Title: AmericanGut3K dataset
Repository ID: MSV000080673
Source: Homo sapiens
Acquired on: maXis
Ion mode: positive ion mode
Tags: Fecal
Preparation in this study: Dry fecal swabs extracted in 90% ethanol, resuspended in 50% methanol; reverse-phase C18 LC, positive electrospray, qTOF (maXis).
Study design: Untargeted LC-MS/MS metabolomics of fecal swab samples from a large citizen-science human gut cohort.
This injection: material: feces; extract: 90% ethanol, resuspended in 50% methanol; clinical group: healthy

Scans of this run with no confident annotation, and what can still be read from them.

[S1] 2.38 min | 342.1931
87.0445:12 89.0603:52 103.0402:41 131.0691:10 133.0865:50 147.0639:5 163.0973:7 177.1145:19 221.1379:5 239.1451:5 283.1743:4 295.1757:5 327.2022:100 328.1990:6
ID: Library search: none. No confident formula. Low-mass fragments fit 133.0865 C6H13O3+, 89.0603 C4H9O2+, 87.0445 C4H7O2+. Possible markers: 133.0865 (polyethylene glycol unit), 89.0603 (polyethylene glycol unit).

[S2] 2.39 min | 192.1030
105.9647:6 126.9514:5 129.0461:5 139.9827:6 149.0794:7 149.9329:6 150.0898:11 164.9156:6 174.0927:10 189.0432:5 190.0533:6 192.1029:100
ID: Tentative composition C11H14NO2+. This scan alone may not settle the call.

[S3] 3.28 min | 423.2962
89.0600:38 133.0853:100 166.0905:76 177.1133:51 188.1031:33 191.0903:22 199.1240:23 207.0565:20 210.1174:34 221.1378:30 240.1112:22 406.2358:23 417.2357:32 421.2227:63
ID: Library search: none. No confident formula. Low-mass fragments fit 89.0600 C4H9O2+. Possible markers: 89.0600 (polyethylene glycol unit).

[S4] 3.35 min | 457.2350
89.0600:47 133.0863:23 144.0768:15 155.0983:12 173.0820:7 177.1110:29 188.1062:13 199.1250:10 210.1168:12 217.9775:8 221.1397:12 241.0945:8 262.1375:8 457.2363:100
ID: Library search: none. No confident formula. Low-mass fragments fit 133.0863 C6H13O3+, 89.0600 C4H9O2+. Possible markers: 133.0863 (polyethylene glycol unit), 89.0600 (polyethylene glycol unit).

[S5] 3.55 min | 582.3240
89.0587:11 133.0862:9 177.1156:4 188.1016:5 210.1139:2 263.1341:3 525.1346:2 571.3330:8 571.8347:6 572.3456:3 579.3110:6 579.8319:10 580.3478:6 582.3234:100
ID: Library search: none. No confident formula. Low-mass fragments fit 133.0862 C6H13O3+, 89.0587 C4H9O2+. Possible markers: 133.0862 (polyethylene glycol unit), 89.0587 (polyethylene glycol unit).

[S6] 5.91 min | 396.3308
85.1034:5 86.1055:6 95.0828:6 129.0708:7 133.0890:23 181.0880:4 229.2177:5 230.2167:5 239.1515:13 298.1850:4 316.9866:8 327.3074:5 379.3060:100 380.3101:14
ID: Ion formula C20H46NO6+; adduct and structure open. This scan alone may not settle the call.
Assigned peaks: m/z 379.3060 C20H43O6+ (loss of NH3)

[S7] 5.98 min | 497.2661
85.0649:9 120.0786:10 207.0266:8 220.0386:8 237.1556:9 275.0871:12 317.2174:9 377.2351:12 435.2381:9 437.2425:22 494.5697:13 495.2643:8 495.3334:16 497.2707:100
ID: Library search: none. No confident formula. Neutral losses: C2H4O2 to 437.2425. Low-mass fragments fit 85.0649 C5H9O+.

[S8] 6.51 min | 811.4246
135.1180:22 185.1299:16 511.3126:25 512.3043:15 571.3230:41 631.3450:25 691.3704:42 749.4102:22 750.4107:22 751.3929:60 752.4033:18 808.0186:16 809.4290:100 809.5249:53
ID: Tentative composition C43H64NaO13+.

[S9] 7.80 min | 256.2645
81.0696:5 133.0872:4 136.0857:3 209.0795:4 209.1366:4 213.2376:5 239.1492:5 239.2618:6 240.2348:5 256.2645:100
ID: Ion formula C16H34NO+; adduct and structure open. This scan alone may not settle the call.

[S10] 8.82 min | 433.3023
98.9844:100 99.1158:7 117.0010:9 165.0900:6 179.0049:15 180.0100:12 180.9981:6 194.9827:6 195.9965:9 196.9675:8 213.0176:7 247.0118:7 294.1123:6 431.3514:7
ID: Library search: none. No confident formula. Low-mass fragments fit 99.1158 C7H15+.

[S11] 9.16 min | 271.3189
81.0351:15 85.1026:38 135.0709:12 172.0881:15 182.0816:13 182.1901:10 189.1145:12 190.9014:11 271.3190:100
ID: Tentative composition C18H40N+. What was isolated is the M+1 isotope of that ion.

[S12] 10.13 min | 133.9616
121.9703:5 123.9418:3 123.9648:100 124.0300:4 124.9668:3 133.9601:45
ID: Reads as inorganic or metal-containing ion.

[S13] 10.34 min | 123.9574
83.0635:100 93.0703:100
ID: Reads as inorganic or metal-containing ion. This scan alone may not settle the call.

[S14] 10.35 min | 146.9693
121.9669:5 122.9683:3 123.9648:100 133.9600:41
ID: Reads as inorganic or metal-containing ion.
